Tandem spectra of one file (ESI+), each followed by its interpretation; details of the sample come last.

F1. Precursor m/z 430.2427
115.0389 (4, C5H7O3+), 123.1168 (19, C9H15+), 159.0660 (7, C7H11O4+), 176.0907 (4, C7H14NO4+), 216.1227 (100, C10H18NO4+), 242.1389 (4), 430.2429 (24, C21H36NO8+ precursor)
-> [M+H]+ of C21H35NO8, probably COC(=O)CCC(=O)OCCN1C(C)(C)CC(OC(=O)CCC(=O)OC)CC1(C)C. Class: Carboxylic acids and derivatives. Confidence 0.77. It comes off at 222 s.
Ranked candidates for C21H35NO8 [M+H]+: COC(=O)CCC(=O)OCCN1C(C)(C)CC(OC(=O)CCC(=O)OC)CC1(C)C 77%; something else 23%

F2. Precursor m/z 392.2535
74.0589 (2), 86.0965 (80, C5H12N+), 120.0807 (100, C8H10N+), 132.1018 (5, C6H14NO2+), 186.2204 (2), 187.2258 (2), 199.1802 (8, C11H23N2O+), 233.1645 (55, C14H21N2O+), 261.1594 (11, C15H21N2O2+), 279.1706 (16, C15H23N2O3+), 302.0989 (2), 364.1615 (3)
-> [M+H]+ of C21H33N3O4; a weak lead is Phe-Ile-Leu, CCC(C)C(NC(=O)C(N)Cc1ccccc1)C(=O)NC(CC(C)C)C(=O)O or something close to it. This scan alone may not settle the call. Confidence 0.52. It comes off at 225 s.

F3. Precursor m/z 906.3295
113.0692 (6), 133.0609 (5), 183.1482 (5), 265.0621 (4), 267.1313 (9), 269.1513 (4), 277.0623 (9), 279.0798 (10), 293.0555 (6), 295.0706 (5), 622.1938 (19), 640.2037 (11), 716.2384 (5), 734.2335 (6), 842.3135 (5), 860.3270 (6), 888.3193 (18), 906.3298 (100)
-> Neutral losses: H2O to 888.3193, CH2O2 to 860.3270, CH2O2 + H2O to 842.3135. It comes off at 233 s.

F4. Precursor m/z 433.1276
55.0173 (18, C3H3O+), 93.0329 (21, C6H5O+), 95.0474 (18), 107.0491 (100, C7H7O+), 121.0289 (25, C7H5O2+), 121.0649 (15, C8H9O+), 145.0648 (18, C10H9O+), 146.0619 (15), 147.0450 (22), 157.0642 (25, C11H9O+), 197.1012 (18), 209.0964 (18, C15H13O+), 237.0880 (16), 255.1020 (18, C16H15O3+), 288.1122 (29), 293.0820 (19), 295.0938 (18), 331.1330 (28, C22H19O3+)
-> Best ion formula, uncertain: C25H21O7+. Confidence 0.55. It comes off at 241 s.

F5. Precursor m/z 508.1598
107.0492 (100, C7H7O+), 121.0279 (19, C7H5O2+), 128.0704 (41, C6H10NO2+), 145.0658 (16), 147.0442 (24, C9H7O2+), 229.0490 (44, C13H9O4+), 234.1121 (33, C13H16NO3+), 255.1018 (16, C16H15O3+), 258.0521 (22, C14H10O5+•), 259.0594 (16, C14H11O5+), 283.0956 (27, C17H15O4+), 311.0911 (38, C18H15O5+), 331.1326 (24, C22H19O3+), 349.1432 (22, C22H21O4+), 359.1272 (38, C23H19O4+), 387.1223 (57, C24H19O5+), 405.1329 (54, C24H21O6+), 433.1282 (55, C25H21O7+ (loss of C2H5NO2))
-> Best ion formula, uncertain: C27H26NO9+. Confidence 0.54. It comes off at 243 s.

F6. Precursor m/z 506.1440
107.0490 (12, C7H7O+), 148.0756 (6, C9H10NO+), 150.0911 (100, C9H12NO+), 230.0789 (3), 232.0956 (8, C13H14NO3+), 234.1120 (4), 257.0432 (3), 275.0558 (3), 301.0663 (3), 329.0645 (9, C17H13O7+), 343.0793 (4, C18H15O7+), 356.1129 (46, C19H18NO6+), 382.0864 (3), 431.1147 (25), 449.1284 (3), 462.1515 (7), 478.1483 (3), 506.1444 (24, C27H24NO9+ precursor)
-> Best ion formula, uncertain: C27H24NO9+. Confidence 0.61. It comes off at 244 s.

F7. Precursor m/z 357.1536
41.0376 (9, C3H5+), 55.0547 (38, C4H7+), 67.0545 (36, C5H7+), 68.9970 (19, C3HO2+), 69.0688 (12, C5H9+), 93.0331 (8, C6H5O+), 95.0474 (18), 109.1010 (60, C8H13+), 130.0656 (8), 137.0238 (60, C7H5O3+), 153.0181 (10, C7H5O4+), 165.0191 (100), 179.0329 (22, C9H7O4+), 189.1271 (12, C13H17O+), 191.0335 (29, C10H7O4+), 193.0494 (8, C10H9O4+), 205.0488 (53), 275.1272 (17, C16H19O4+ (loss of CH6O4))
-> Likely formula C17H24O8 ([M+H]+, ion C17H25O8+). Confidence 0.86. It comes off at 244 s.

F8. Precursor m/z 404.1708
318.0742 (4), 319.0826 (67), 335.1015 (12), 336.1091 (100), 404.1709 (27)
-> Neutral losses: C5H8 to 336.1091. It comes off at 246 s.

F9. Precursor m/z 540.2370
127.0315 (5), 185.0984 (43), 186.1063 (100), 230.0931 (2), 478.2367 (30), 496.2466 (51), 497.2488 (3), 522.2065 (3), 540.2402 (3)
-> Neutral losses: CO2 to 496.2466. Formula candidates: C25H38N3O8S+ 0.11. It comes off at 257 s.

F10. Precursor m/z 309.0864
263.0808 (21, C16H11N2O2+ (loss of CH2O2)), 291.0763 (73, C17H11N2O3+ (loss of H2O)), 309.0869 (100, C17H13N2O4+ precursor)
-> Likely formula C17H12N2O4 ([M+H]+, ion C17H13N2O4+). Confidence 0.90. It comes off at 259 s.
Ranked candidates for C17H12N2O4 [M+H]+: Flazin, O=C(O)c1cc2c([nH]c3ccccc32)c(-c2ccc(CO)o2)n1 41%; Chaetominedione, O=c1[nH]c(O)c2cc3ccccc3nc2c1-c1ccc(CO)o1 15%; something else 44%

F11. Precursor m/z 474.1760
58.0646 (52, C3H8N+), 69.0331 (28, C4H5O+), 183.0925 (100, C12H11N2+), 185.1083 (39), 199.0845 (35), 201.0992 (42), 209.1064 (25, C14H13N2+), 212.0857 (34), 214.0592 (38, C8H10N2O5+•), 216.0910 (33), 238.0576 (56, C8H8N5O4+), 240.0774 (83, C13H10N3O2+), 242.0811 (39, C14H12NO3+), 247.0570 (29), 325.1081 (25), 353.1040 (74, C21H13N4O2+), 371.1119 (25, C21H15N4O3+), 410.1602 (38, C24H20N5O2+ (loss of CH2O2 + H2O))
-> Best ion formula, uncertain: C25H24N5O5+. Confidence 0.78. It comes off at 273 s.
Ranked candidates for C25H23N5O5 [M+H]+: Fumiquinazoline L, CC1(O)NC(=O)C(CC2(O)c3ccccc3N3C(=O)C4(CC4)NC32)n2c1nc1ccccc1c2=O 19%; something else 81%

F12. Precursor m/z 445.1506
120.0441 (5, C7H6NO+), 167.0647 (6), 169.0755 (100, C11H9N2+), 171.0540 (7), 171.0915 (46, C11H11N2+), 173.0714 (5, C10H9N2O+), 183.0919 (61, C12H11N2+), 184.1013 (5), 185.0709 (4, C11H9N2O+), 185.1062 (12, C12H13N2+), 187.0604 (6), 199.0525 (5), 199.0846 (15, C9H13NO4+•), 211.0858 (19, C13H11N2O+), 213.0665 (9, C12H9N2O2+), 229.0970 (50, C13H13N2O2+), 241.0598 (5, C13H9N2O3+), 355.1518 (4)
-> Likely formula C24H20N4O5 ([M+H]+, ion C24H21N4O5+). Confidence 0.78. It comes off at 284 s.
Ranked candidates for C24H20N4O5 [M+H]+: CC(=O)N1C(C)C(=O)N2c3ccccc3C3(CC(n4cnc5ccccc5c4=O)C(=O)O3)C21 10%; CC(=O)c1nc2ccccc2c(=O)n1C1CC2(OC1=O)c1ccccc1N1C(=O)C(C)NC12 (in silico) 7%; something else 83%

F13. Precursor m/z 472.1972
185.1078 (11, C12H13N2+), 213.1019 (100, C13H13N2O+), 228.0770 (19, C12H10N3O2+), 260.1013 (7), 426.1949 (3), 454.1861 (5, C26H24N5O3+ (loss of H2O)), 472.1975 (16, C26H26N5O4+ precursor)
-> Likely formula C26H25N5O4 ([M+H]+, ion C26H26N5O4+). Class: Diazanaphthalenes. Confidence 0.81. It comes off at 293 s.
Ranked candidates for C26H25N5O4 [M+H]+: COC1(C)N=C(O)C(Cc2c3n(c4ccccc24)C(=O)C(C)(C)N3)n2c1nc1ccccc1c2=O (in silico) 12%; something else 88%

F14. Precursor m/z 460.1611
185.1066 (3), 201.1022 (9, C12H13N2O+), 213.1023 (100, C13H13N2O+), 214.1049 (2), 230.0558 (51, C11H8N3O3+), 242.0557 (46, C12H8N3O3+), 442.1509 (56, C24H20N5O4+ (loss of H2O)), 442.1861 (15), 460.1615 (12, C24H22N5O5+ precursor)
-> Likely formula C24H21N5O5 ([M+H]+, ion C24H22N5O5+). Confidence 0.72. It comes off at 301 s.

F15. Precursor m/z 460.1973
185.1076 (12, C12H13N2+), 213.1029 (100, C13H13N2O+), 230.0927 (19, C12H12N3O2+), 414.1918 (3), 442.1879 (24, C25H24N5O3+ (loss of H2O))
-> Likely formula C25H25N5O4 ([M+H]+, ion C25H26N5O4+). Class: Diazanaphthalenes. Confidence 0.86. It comes off at 307 s.
Ranked candidates for C25H25N5O4 [M+H]+: CC1NC(=O)C(CC2(O)c3ccccc3N3C(=O)C(C)(C)NC32)n2c1nc1ccccc1c2=O 38%; CCC1NC2N(C1=O)c1ccccc1C2(O)CC1C(=O)NC(C)c2nc3ccccc3c(=O)n21 (in silico) 13%; something else 49%

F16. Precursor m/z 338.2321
44.0490 (3), 62.0602 (67, C2H8NO+), 149.0599 (30, C9H9O2+), 277.1800 (100, C17H25O3+ (loss of C2H7NO)), 338.2322 (20, C19H32NO4+ precursor)
-> Likely formula C19H31NO4 ([M+H]+, ion C19H32NO4+). Confidence 0.80. It comes off at 316 s.

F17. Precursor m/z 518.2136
159.1143 (2), 172.0724 (7, C9H11NNaO+), 186.2234 (4), 191.0667 (3), 218.0777 (7, C10H13NNaO3+), 235.1443 (3), 253.1550 (35, C16H22NaO+), 279.1331 (4), 297.1448 (100, C17H22NaO3+), 323.1253 (3), 341.1355 (20, C18H22NaO5+), 474.2231 (21, C27H33NNaO5+ (loss of CO2)), 518.2156 (29, C28H33NNaO7+ precursor)
-> Best ion formula, uncertain: C28H33NNaO7+. Confidence 0.62. It comes off at 320 s.

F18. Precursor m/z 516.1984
172.0721 (8, C9H11NNaO+), 216.0608 (2), 223.1029 (4), 224.1207 (4), 246.0160 (2), 259.0643 (2), 267.0916 (2), 272.0896 (100, C13H15NNaO4+), 314.0997 (7, C15H17NNaO5+), 323.1239 (4), 353.1209 (2), 366.1302 (2), 410.1166 (4), 472.2081 (78, C27H31NNaO5+ (loss of CO2)), 473.2063 (6), 516.1986 (79, C28H31NNaO7+ precursor)
-> Likely formula C28H31NO7 ([M+Na]+, ion C28H31NNaO7+). Confidence 0.84. It comes off at 326 s.

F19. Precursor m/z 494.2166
43.0175 (18, C2H3O+), 91.0538 (19, C7H7+), 93.0696 (35, C7H9+), 123.0431 (22, C7H7O2+), 128.0704 (16, C6H10NO2+), 143.0856 (35, C11H11+), 156.0931 (39, C12H12+•), 157.1005 (24, C12H13+), 159.0796 (21, C11H11O+), 166.0775 (16, C13H10+•), 171.0802 (16, C12H11O+), 171.1167 (76, C13H15+), 184.0878 (25, C13H12O+•), 185.0958 (27, C13H13O+), 199.1113 (100, C14H15O+), 209.0959 (14, C15H13O+), 212.0826 (16, C14H12O2+•), 227.1064 (25, C15H15O2+)
-> Best ion formula, uncertain: C28H32NO7+. This scan alone may not settle the call. Confidence 0.89. It comes off at 327 s.

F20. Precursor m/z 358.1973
81.0700 (3), 91.0534 (2), 108.0418 (5, C4H7NNaO+), 109.0508 (3), 130.0679 (5), 147.0534 (3), 149.0847 (6), 151.0621 (9), 193.1551 (2), 242.0795 (4), 286.0512 (15), 314.0510 (10), 314.2080 (100, C18H29NNaO2+ (loss of CO2)), 314.9930 (3), 356.2819 (2), 358.1932 (17)
-> Best ion formula, uncertain: C19H29NNaO4+. Another ion of the same compound would help confirm this. Confidence 0.50. It comes off at 328 s.

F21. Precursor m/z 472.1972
201.0991 (3), 213.1013 (59, C13H13N2O+), 214.1053 (3), 228.0756 (11, C12H10N3O2+), 440.1710 (100, C25H22N5O3+ (loss of CH4O)), 441.1743 (2), 454.1841 (3), 472.1975 (28, C26H26N5O4+ precursor)
-> Likely formula C26H25N5O4 ([M+H]+, ion C26H26N5O4+). Class: Diazanaphthalenes. Confidence 0.84. It comes off at 331 s.

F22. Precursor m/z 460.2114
55.0528 (5), 107.0494 (35, C7H7O+), 128.0718 (25), 143.0865 (17), 156.0912 (25), 157.1024 (14), 158.0699 (7), 171.1171 (40, C13H15+), 175.0770 (6), 179.0840 (6), 185.1068 (17), 199.1120 (100, C14H15O+), 209.0963 (6, C15H13O+), 210.0776 (7), 210.1031 (41, C15H14O+•), 212.0827 (7), 227.1063 (24, C15H15O2+), 265.1225 (6, C18H17O2+)
-> Best ion formula, uncertain: C28H30NO5+. This scan alone may not settle the call. Confidence 0.69. It comes off at 348 s.

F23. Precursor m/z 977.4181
256.0943 (31, C13H15NNaO3+), 456.2142 (44, C27H31NNaO4+), 500.2052 (100), 501.2070 (4)
-> Best ion formula, uncertain: C56H62N2NaO12+. Confidence 0.64. It comes off at 349 s.

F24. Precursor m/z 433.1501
147.0550 (8, C8H7N2O+), 156.0815 (2), 197.1071 (100, C13H13N2+), 213.1005 (12), 225.1020 (53, C14H13N2O+), 241.0957 (5), 269.0909 (3), 270.0997 (10, C15H14N2O3+•), 287.1010 (5, C15H15N2O4+), 343.1544 (4, C21H19N4O+ (loss of C2H2O4)), 371.1486 (61, C22H19N4O2+ (loss of CH2O3)), 397.1289 (2), 403.1488 (3), 416.1473 (11, C23H20N4O4+•), 433.1496 (41, C23H21N4O5+ precursor)
-> Tentatively Tryptoquivaline G, CC1(C)C(=O)N2c3ccccc3C3(CC(n4cnc5ccccc5c4=O)C(=O)O3)C2N1O (C23H20N4O5, [M+H]+). Confidence 0.67. It comes off at 351 s.
Ranked candidates: Tryptoquivaline G, CC1(C)C(=O)N2c3ccccc3C3(CC(n4cnc5ccccc5c4=O)C(=O)O3)C2N1O as [M+H]+ 67%; CC1(C)C(=O)N2c3ccccc3C(O)(CC(C(=O)O)n3cnc4ccccc4c3=O)C2N1O as [M+H-H2O]+ 4%; something else 29%

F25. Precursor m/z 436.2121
43.0175 (73, C2H3O+), 95.0482 (11, C6H7O+), 105.0700 (6, C8H9+), 107.0484 (9, C7H7O+), 109.0646 (5, C7H9O+), 128.0715 (11, C6H10NO2+), 133.1009 (8, C10H13+), 145.0650 (12, C10H9O+), 157.1021 (10), 159.0802 (21, C11H11O+), 161.0959 (82, C11H13O+), 175.1117 (22, C12H15O+), 185.0955 (34, C13H13O+), 188.0822 (10, C12H12O2+•), 203.1064 (51, C13H15O2+), 216.1023 (8, C13H14NO2+), 234.1126 (100, C13H16NO3+), 378.1702 (10, C23H24NO4+ (loss of C3H6O))
-> The ion is C26H30NO5+. This scan alone may not settle the call. Confidence 0.97. It comes off at 355 s.

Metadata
Organism or sample type: Penicillium atrosanguineum
Instrument: 6545 Q-TOF LC/MS
Preparation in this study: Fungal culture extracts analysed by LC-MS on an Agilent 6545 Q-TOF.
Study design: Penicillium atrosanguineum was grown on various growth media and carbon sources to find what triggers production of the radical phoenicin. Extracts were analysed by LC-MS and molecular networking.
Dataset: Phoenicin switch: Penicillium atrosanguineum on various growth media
